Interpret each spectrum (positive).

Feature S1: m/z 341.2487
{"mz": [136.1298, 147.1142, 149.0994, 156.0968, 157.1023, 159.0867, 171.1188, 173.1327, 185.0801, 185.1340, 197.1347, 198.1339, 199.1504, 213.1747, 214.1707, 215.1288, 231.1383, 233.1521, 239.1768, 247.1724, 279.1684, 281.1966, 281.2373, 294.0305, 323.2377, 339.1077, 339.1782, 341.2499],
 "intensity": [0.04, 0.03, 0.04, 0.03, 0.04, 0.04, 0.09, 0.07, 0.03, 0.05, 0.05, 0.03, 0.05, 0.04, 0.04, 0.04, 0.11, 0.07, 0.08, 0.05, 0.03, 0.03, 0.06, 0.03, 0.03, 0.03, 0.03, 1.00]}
Composition C23H33O2+; not identified further. A better scan would help confirm this. tR 6.1 min.

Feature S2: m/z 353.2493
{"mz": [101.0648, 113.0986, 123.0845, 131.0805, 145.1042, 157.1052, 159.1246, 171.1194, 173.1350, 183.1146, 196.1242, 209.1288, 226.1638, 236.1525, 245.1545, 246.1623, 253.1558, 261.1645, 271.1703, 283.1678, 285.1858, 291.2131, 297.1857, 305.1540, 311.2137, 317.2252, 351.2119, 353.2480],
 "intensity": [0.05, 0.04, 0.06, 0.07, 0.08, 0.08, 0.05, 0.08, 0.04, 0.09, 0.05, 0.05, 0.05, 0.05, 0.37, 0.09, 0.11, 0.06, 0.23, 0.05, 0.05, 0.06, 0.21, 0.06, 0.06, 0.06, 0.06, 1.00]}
Composition C24H33O2+; not identified further. A better scan would help confirm this. tR 6.1 min.

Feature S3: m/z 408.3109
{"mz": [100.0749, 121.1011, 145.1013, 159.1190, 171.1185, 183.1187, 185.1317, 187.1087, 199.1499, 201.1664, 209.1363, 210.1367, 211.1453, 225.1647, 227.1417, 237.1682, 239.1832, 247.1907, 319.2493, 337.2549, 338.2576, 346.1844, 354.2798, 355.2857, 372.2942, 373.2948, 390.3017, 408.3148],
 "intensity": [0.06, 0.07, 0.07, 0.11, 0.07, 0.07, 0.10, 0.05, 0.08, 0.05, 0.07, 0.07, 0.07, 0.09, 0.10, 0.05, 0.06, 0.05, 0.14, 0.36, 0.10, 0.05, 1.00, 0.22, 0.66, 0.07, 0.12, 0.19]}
C24H42NO4+; most likely C24H41NO4 as [M+H]+. No structure assigned. A better scan would help confirm this. tR 6.0 min.
Candidates for C24H41NO4 [M+H]+, with the chance of each: CC(CCC(N)=O)C1CCC2C3C(O)CC4CC(O)CCC4(C)C3CC(O)C12C (21%); CC(CCC(N)=O)C1CCC2C3C(O)C(O)C4CC(O)CCC4(C)C3CCC12C (in silico) (3%); not listed (76%)
Peak assignments: 408.3148: C24H42NO4+ precursor; 390.3017: C24H40NO3+; 354.2798: C24H36NO+; 337.2549: C24H33O+; 319.2493: C20H33NO2+•; 247.1907: C13H27O4+; 185.1317: C14H17+; 145.1013: C11H13+; 121.1011: C9H13+; 100.0749: C5H10NO+

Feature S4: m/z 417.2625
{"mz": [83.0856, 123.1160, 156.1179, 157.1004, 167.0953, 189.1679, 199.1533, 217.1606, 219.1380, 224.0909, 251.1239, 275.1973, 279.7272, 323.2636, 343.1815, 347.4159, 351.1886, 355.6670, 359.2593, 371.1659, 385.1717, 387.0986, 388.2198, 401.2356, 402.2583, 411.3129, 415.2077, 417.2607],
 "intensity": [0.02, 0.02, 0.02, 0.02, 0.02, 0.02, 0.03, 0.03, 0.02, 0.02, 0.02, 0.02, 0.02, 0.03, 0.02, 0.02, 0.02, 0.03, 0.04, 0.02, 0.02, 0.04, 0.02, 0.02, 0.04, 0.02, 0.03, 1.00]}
Best ion formula, uncertain: C23H38NaO5+. Another ion of the same compound would help confirm this. tR 6.1 min.

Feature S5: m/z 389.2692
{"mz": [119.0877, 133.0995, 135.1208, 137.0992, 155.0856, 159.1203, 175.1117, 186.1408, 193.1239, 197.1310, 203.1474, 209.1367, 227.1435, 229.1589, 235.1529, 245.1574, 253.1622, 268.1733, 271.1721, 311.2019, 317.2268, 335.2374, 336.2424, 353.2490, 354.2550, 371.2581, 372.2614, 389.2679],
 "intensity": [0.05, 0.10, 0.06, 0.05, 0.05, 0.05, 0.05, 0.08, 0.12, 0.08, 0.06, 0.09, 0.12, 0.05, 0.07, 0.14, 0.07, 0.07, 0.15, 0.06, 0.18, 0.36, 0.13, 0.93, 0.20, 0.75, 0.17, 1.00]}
Composition C24H37O4+; not identified further. Class: Steroids and steroid derivatives. A better scan would help confirm this. tR 6.2 min.
Candidates, with the chance of each: 3,12-Diketocholanic acid, CC(CCC(=O)O)C1CCC2C3CCC4CC(=O)CCC4(C)C3CC(=O)C12C as [M+H]+ (16%); 7-Ketodeoxycholic acid, CC(CCC(=O)O)C1CCC2C3C(=O)CC4CC(O)CCC4(C)C3CC(O)C12C as [M+H-H2O]+ (7%); 7alpha-hydroxy-3-oxochol-4-en-24-oate, CC(CCC(=O)O)C1CCC2C3C(O)CC4=CC(=O)CCC4(C)C3CCC12C as [M+H]+ (4%); not listed (73%)
Peak assignments: 389.2679: C24H37O4+ precursor; 371.2581: C24H35O3+; 353.2490: C24H33O2+; 335.2374: C24H31O+; 317.2268: C24H29+; 311.2019: C21H27O2+; 229.1589: C16H21O+; 227.1435: C16H19O+; 193.1239: C12H17O2+; 175.1117: C12H15O+; 155.0856: C12H11+

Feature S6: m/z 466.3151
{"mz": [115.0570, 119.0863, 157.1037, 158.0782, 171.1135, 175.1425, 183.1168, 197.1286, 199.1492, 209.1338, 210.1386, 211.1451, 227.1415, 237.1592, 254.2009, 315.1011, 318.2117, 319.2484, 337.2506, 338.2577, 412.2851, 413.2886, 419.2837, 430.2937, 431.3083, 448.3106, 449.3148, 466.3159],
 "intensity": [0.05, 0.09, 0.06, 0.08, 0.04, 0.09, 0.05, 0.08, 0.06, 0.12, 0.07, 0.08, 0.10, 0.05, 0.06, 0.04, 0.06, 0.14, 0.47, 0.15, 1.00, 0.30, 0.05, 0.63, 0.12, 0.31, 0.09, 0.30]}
Composition C26H44NO6+; not identified further. A better scan would help confirm this. tR 6.0 min.
Peak assignments: 466.3159: C26H44NO6+ precursor; 430.2937: C26H40NO4+; 412.2851: C26H38NO3+; 319.2484: C17H35O5+; 209.1338: C16H17+; 199.1492: C15H19+; 183.1168: C14H15+; 119.0863: C9H11+

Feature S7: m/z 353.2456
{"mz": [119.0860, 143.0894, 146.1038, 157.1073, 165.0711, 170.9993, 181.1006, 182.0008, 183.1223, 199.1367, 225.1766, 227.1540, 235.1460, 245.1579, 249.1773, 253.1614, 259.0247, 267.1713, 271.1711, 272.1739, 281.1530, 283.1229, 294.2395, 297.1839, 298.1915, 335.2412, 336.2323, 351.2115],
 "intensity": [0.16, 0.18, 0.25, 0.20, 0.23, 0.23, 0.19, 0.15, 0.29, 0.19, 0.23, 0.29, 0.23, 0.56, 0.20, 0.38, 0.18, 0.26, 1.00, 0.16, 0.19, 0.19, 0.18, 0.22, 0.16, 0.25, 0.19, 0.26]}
Losses from the precursor: C4H8 to 297.1839. Small ions: 119.0860 C9H11+. tR 6.2 min.

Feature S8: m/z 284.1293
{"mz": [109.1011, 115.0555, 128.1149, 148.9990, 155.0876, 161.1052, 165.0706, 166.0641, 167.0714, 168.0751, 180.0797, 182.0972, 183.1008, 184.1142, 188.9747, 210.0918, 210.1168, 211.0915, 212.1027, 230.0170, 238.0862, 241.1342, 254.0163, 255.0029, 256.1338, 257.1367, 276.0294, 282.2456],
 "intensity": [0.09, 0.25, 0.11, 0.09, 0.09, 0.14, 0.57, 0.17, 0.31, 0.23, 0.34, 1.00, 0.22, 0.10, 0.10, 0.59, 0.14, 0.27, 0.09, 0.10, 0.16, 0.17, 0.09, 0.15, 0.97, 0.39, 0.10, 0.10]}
C17H18NO3+; most likely C17H17NO3 as [M+H]+. No structure assigned. tR 5.9 min.
Peak assignments: 256.1338: C16H18NO2+; 238.0862: C15H12NO2+; 210.0918: C14H12NO+; 182.0972: C13H12N+; 167.0714: C9H11O3+; 165.0706: C13H9+; 109.1011: C8H13+

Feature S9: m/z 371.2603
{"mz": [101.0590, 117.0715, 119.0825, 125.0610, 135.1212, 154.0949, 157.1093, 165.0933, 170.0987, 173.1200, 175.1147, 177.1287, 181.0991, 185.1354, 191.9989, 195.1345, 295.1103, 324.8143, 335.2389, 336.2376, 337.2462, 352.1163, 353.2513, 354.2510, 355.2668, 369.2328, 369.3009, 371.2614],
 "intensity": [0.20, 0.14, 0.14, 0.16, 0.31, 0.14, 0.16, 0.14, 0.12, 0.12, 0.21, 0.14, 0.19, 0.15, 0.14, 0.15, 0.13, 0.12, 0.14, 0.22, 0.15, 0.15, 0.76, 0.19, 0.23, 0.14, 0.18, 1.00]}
Composition C24H35O3+; not identified further. A better scan would help confirm this. Much of the strong signal is not assigned to this ion. tR 6.1 min.

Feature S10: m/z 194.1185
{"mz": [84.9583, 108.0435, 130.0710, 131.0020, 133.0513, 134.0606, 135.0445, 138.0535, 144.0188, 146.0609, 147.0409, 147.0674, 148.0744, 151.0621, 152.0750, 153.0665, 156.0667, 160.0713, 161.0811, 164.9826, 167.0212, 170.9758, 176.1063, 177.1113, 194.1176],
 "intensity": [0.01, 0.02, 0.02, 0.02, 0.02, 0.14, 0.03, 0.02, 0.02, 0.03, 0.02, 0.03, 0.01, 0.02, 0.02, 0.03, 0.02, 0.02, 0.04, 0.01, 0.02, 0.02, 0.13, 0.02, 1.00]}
C11H16NO2+; most likely C11H15NO2 as [M+H]+. No structure assigned. A better scan would help confirm this. tR 6.0 min.
Peak assignments: 194.1176: C11H16NO2+ precursor; 176.1063: C11H14NO+; 151.0621: C8H9NO2+•; 147.0674: C9H9NO+•; 146.0609: C9H8NO+; 135.0445: C8H7O2+; 134.0606: C8H8NO+; 133.0513: C8H7NO+•; 108.0435: C6H6NO+

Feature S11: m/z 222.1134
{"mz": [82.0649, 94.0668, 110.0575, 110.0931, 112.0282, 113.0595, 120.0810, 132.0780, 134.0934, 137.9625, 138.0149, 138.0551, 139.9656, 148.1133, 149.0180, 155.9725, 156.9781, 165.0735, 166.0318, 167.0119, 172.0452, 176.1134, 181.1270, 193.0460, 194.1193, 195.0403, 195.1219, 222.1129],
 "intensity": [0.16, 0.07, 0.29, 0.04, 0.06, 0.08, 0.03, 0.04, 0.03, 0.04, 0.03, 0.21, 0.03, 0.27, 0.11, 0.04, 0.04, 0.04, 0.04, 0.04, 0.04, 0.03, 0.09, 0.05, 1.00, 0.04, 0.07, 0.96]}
C12H16NO3+; most likely C12H15NO3 as [M+H]+. No structure assigned. tR 5.9 min.

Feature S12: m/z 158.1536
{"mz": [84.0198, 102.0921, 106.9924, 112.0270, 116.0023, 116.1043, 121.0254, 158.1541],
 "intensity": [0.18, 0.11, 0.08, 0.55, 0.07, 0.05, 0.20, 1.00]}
Best ion formula, uncertain: C9H20NO+. A better scan would help confirm this. tR 6.1 min.

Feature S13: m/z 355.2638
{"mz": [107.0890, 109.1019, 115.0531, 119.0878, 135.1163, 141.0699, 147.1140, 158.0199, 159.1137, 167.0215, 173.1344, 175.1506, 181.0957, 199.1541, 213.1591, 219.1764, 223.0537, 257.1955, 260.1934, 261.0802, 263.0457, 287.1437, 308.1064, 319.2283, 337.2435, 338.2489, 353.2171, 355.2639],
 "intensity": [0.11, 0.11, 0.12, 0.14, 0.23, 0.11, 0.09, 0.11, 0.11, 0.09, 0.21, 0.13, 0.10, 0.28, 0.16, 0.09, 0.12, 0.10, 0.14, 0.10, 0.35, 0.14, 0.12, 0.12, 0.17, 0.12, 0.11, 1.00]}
Best ion formula, uncertain: C24H35O2+. Possibly formed in the source. Much of the strong signal is not assigned to this ion. tR 6.0 min.

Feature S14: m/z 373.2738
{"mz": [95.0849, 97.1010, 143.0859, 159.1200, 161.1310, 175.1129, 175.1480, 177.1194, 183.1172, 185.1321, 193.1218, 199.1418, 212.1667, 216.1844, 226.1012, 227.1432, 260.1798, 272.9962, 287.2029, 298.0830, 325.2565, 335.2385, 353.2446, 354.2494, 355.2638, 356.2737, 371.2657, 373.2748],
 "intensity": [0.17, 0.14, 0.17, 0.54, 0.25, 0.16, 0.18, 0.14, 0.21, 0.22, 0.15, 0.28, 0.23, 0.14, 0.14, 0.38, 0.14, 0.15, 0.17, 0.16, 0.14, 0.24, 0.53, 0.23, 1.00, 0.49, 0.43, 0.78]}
Composition C24H37O3+; not identified further. Possibly formed in the source. tR 6.1 min.

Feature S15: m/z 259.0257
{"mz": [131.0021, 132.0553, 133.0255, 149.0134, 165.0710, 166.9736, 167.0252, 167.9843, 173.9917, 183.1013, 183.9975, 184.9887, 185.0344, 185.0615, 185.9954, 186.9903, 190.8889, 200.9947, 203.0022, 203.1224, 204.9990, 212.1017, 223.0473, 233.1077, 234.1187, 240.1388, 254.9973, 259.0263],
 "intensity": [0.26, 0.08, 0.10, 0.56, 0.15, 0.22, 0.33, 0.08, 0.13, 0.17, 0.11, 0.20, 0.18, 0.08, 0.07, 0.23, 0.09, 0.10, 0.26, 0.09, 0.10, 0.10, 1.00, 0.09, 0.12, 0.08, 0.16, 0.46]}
Reads as iron adduct ion (FeC9H15O5+). A better scan would help confirm this. tR 5.9 min.

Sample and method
Organism: Mus musculus
Instrument: maXis
Project: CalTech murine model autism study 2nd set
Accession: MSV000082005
